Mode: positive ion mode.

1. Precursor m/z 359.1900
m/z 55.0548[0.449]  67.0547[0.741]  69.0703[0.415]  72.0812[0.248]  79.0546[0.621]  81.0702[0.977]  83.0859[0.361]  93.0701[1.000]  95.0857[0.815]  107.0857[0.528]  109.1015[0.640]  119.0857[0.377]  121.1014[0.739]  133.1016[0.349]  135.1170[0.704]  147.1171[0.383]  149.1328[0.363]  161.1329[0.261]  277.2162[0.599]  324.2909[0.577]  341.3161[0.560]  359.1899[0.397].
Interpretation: By mass alone: 161.1329 C12H17+, 149.1328 C11H17+, 147.1171 C11H15+, 135.1170 C10H15+, 133.1016 C10H13+, 121.1014 C9H13+, 119.0857 C9H11+, 109.1015 C8H13+, 107.0857 C8H11+, 95.0857 C7H11+, 93.0701 C7H9+, 83.0859 C6H11+, 81.0702 C6H9+, 79.0546 C6H7+, 72.0812 C4H10N+, 69.0703 C5H9+, 67.0547 C5H7+, 55.0548 C4H7+. Candidate ion formulas, none certain: C19H27N4OS+ (90% of fragment height). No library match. It comes off at 4.6 min.

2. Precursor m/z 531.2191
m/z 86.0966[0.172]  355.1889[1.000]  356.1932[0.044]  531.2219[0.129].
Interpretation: Precursor loses C6H8O6 to 355.1889. By mass alone: 86.0966 C5H12N+. Often a marker: 86.0966 (leucine or isoleucine immonium); isomers are possible. No confident formula. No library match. It comes off at 4.6 min.

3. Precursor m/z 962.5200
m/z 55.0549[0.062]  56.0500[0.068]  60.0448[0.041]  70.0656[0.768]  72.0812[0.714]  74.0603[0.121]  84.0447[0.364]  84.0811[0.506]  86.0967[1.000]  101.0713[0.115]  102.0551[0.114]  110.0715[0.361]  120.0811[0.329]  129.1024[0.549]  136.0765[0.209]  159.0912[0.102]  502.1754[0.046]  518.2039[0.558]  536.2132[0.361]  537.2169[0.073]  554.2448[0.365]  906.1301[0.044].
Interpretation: By mass alone: 136.0765 C8H10NO+, 129.1024 C6H13N2O+, 120.0811 C8H10N+, 110.0715 C5H8N3+, 102.0551 C4H8NO2+, 101.0713 C4H9N2O+, 86.0967 C5H12N+, 84.0811 C5H10N+, 84.0447 C4H6NO+, 74.0603 C3H8NO+, 72.0812 C4H10N+, 70.0656 C4H8N+, 56.0500 C3H6N+, 55.0549 C4H7+. Often a marker: 136.0765 (tyrosine immonium), 120.0811 (phenylalanine immonium), 110.0715 (histidine immonium); isomers are possible. No confident formula. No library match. It comes off at 4.6 min.

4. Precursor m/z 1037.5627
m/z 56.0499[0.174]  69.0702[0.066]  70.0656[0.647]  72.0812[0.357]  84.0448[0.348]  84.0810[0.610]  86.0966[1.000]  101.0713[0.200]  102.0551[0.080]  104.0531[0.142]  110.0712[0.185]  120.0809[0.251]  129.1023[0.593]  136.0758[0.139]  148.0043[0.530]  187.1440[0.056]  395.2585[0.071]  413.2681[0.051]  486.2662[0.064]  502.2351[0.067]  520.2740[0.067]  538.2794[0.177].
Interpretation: By mass alone: 136.0758 C8H10NO+, 129.1023 C6H13N2O+, 120.0809 C8H10N+, 110.0712 C5H8N3+, 102.0551 C4H8NO2+, 101.0713 C4H9N2O+, 86.0966 C5H12N+, 84.0810 C5H10N+, 84.0448 C4H6NO+, 72.0812 C4H10N+, 70.0656 C4H8N+, 69.0702 C5H9+, 56.0499 C3H6N+. Often a marker: 120.0809 (phenylalanine immonium), 110.0712 (histidine immonium), 86.0966 (leucine or isoleucine immonium); isomers are possible. No confident formula. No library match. It comes off at 4.6 min.

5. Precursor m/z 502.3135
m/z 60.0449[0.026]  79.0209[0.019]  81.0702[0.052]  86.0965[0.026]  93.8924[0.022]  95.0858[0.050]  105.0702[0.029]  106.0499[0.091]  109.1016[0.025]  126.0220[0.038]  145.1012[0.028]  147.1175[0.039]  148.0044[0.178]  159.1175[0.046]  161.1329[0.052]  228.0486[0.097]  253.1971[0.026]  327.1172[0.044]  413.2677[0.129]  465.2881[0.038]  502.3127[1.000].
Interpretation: Ion formula C27H45NNaO6+; adduct and structure open. This scan alone may not settle the call. It comes off at 4.7 min.
Assigned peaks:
  m/z 60.0449 C2H6NO+
  m/z 81.0702 C6H9+
  m/z 86.0965 C5H12N+
  m/z 95.0858 C7H11+
  m/z 105.0702 C8H9+
  m/z 106.0499 C3H8NO3+
  m/z 109.1016 C8H13+
  m/z 145.1012 C11H13+
  m/z 147.1175 C11H15+
  m/z 159.1175 C12H15+
  m/z 161.1329 C12H17+
  m/z 228.0486 C7H11NNaO6+
  m/z 502.3127 C27H45NNaO6+ precursor
Chance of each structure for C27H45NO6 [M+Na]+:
  6% CCNC(=O)OC1CCC2(C)C(C1)CC(O)C1C2CC(O)C2(C)C(C(C)CCC(=O)O)CCC12
  5% Ala-CA, CC(NC(=O)CCC(C)C1CCC2C3C(O)CC4CC(O)CCC4(C)C3CC(O)C12C)C(=O)O
  5% CNCC(=O)OC1CCC2(C)C(C1)CC(O)C1C2CC(O)C2(C)C(C(C)CCC(=O)O)CCC12
  4% CC(CCC(=O)NCCC(=O)O)C1CCC2C3C(O)CC4CC(O)CCC4(C)C3CC(O)C12C
  80% other

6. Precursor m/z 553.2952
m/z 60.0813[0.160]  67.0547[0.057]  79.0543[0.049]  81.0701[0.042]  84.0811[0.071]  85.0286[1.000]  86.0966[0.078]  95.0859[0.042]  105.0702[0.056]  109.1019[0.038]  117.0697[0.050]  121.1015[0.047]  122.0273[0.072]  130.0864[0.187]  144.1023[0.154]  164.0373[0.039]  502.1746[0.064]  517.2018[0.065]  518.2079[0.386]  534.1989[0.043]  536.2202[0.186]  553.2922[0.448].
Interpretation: By mass alone: 144.1023 C7H14NO2+, 130.0864 C6H12NO2+, 105.0702 C8H9+, 86.0966 C5H12N+, 85.0286 C4H5O2+, 84.0811 C5H10N+, 67.0547 C5H7+, 60.0813 C3H10N+. Often a marker: 85.0286 (the acylcarnitine marker); isomers are possible. No confident formula. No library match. It comes off at 4.7 min.

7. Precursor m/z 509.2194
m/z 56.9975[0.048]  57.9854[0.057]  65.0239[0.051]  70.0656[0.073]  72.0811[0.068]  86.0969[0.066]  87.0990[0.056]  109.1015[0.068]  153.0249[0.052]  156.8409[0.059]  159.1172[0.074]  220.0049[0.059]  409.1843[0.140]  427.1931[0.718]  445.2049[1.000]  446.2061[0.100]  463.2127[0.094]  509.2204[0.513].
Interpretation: Precursor loses CH2O2 + H2O to 445.2049. By mass alone: 159.1172 C12H15+, 109.1015 C8H13+, 86.0969 C5H12N+, 72.0811 C4H10N+, 70.0656 C4H8N+. No confident formula. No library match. It comes off at 4.7 min.

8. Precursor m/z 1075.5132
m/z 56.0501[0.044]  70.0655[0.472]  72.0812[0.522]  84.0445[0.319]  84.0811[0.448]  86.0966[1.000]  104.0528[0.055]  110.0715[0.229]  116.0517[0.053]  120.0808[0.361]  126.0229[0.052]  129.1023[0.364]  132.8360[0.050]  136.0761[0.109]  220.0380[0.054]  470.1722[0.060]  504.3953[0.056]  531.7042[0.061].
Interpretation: By mass alone: 136.0761 C8H10NO+, 129.1023 C6H13N2O+, 120.0808 C8H10N+, 110.0715 C5H8N3+, 86.0966 C5H12N+, 84.0811 C5H10N+, 84.0445 C4H6NO+, 72.0812 C4H10N+, 70.0655 C4H8N+. Often a marker: 120.0808 (phenylalanine immonium), 110.0715 (histidine immonium), 86.0966 (leucine or isoleucine immonium); isomers are possible. No confident formula. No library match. It comes off at 4.7 min.

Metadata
Species: Mus musculus
Acquired on: Q Exactive
Run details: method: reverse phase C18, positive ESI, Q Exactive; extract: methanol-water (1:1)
Study: ABX 3D Mouse Plates 1-16
Repository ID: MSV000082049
